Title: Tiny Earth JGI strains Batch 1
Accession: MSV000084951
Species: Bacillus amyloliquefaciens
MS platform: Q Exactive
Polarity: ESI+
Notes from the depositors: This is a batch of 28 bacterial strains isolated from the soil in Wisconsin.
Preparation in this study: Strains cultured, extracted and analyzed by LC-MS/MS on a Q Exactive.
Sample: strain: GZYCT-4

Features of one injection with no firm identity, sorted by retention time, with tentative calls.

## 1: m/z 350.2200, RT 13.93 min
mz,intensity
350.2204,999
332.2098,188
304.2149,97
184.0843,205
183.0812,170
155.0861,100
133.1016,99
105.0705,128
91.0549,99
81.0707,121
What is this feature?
Precursor loses H2O to 332.2098, CH2O2 to 304.2149. By mass alone: 155.0861 C12H11+, 105.0705 C8H9+, 81.0707 C6H9+. No confident formula. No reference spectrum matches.

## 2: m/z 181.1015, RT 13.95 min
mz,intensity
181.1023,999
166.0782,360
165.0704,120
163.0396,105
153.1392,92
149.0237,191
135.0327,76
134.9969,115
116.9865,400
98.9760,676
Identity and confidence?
Ion formula C14H13+; adduct and structure open. Another ion of the same compound would help confirm this. Much of the strong signal is not assigned to this ion.

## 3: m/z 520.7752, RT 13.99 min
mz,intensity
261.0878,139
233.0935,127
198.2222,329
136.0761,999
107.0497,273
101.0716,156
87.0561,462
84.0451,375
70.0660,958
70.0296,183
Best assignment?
By mass alone: 136.0761 C8H10NO+, 87.0561 C3H7N2O+, 84.0451 C4H6NO+. Often a marker: 136.0761 (tyrosine immonium), 84.0451 (glutamate or glutamine fragment); isomers are possible. No confident formula. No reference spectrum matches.
